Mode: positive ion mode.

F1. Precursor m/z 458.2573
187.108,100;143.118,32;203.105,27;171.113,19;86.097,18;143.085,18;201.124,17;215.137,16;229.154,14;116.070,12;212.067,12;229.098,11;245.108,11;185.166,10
Small ions: 116.070 C5H10NO2+, 86.097 C5H12N+. Eluted at 2.8 min.

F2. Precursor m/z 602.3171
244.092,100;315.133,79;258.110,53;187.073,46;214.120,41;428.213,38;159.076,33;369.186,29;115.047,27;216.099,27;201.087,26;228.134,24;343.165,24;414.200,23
C25H44N7O10+; most likely C25H43N7O10 as [M+H]+. No structure assigned. A better scan would help confirm this. Confidence 0.84. Eluted at 2.9 min.
Peak assignments: 343.165: C14H23N4O6+ | 228.134: C10H18N3O3+ | 214.120: C9H16N3O3+ | 159.076: C6H11N2O3+

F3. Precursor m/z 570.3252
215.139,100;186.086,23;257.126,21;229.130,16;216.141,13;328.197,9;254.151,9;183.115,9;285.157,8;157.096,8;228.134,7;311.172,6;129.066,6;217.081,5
C25H44N7O8+; most likely C25H43N7O8 as [M+H]+. No structure assigned. Confidence 0.73. Eluted at 2.9 min.
Peak assignments: 229.130: C9H17N4O3+ | 228.134: C10H18N3O3+ | 215.139: C10H19N2O3+ | 186.086: C7H12N3O3+ | 183.115: C14H15+ | 157.096: C7H13N2O2+ | 129.066: C5H9N2O2+

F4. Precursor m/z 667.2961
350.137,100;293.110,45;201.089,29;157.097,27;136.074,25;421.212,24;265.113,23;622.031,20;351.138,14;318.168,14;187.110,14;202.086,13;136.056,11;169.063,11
C29H43N6O12+; most likely C29H42N6O12 as [M+H]+. No structure assigned. A better scan would help confirm this. Confidence 0.83. Eluted at 3.0 min.
Peak assignments: 265.113: C8H17N4O6+ | 202.086: C12H12NO2+ | 157.097: C7H13N2O2+
Possible structures for C29H42N6O12 [M+H]+ (probability): CC(NC(=O)C(CCC(=O)O)NC(=O)C(NC(=O)CNC(=O)C(CCC(=O)O)NC(=O)C(N)Cc1ccc(O)cc1)C(C)C)C(=O)O (in silico): 0.15 | none of these: 0.85

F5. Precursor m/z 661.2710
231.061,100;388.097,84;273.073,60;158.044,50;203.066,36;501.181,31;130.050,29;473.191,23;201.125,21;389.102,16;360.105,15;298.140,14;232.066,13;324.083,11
Ion formula probably C26H41N6O14+. Confidence 0.58. Eluted at 3.1 min.
Peak assignments: 298.140: C13H20N3O5+ | 130.050: C5H8NO3+

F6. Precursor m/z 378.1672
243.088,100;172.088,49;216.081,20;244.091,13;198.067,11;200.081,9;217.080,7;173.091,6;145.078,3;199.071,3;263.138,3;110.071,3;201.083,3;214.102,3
Ranked ion formulas (unconfirmed): C18H24N3O6+ (94% of fragment height). Eluted at 3.2 min.

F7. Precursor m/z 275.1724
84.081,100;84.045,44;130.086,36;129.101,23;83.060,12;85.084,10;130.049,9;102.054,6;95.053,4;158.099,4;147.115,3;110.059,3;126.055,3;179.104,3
Small ions: 102.054 C4H8NO2+, 84.081 C5H10N+, 84.045 C4H6NO+. Ranked ion formulas (unconfirmed): C16H23N2O2+ (75% of fragment height). Eluted at 3.5 min.

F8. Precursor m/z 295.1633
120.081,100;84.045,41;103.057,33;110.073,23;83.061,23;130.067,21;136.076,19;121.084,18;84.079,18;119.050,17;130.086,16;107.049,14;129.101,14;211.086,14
Ion formula probably C15H23N2O4+. Confidence 0.59. Eluted at 3.6 min.
Peak assignments: 211.086: C13H11N2O+ (C2H12O3 lost) | 136.076: C8H10NO+ | 130.086: C6H12NO2+ | 130.067: C9H8N+ | 129.101: C6H13N2O+ | 120.081: C8H10N+ | 119.050: C8H7O+ | 107.049: C7H7O+ | 84.079: C5H10N+ | 84.045: C4H6NO+ | 83.061: C4H7N2+

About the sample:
Species: Mus musculus
Acquired on: maXis
Background: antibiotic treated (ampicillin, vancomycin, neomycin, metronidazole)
Treatment: gavage of Glycocholic acid
Method: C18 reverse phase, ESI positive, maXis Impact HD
Extract: methanol-water (7:3)
Health: healthy
Material: jejunum
Data set: Antibiotic Mice All Tissue
Accession: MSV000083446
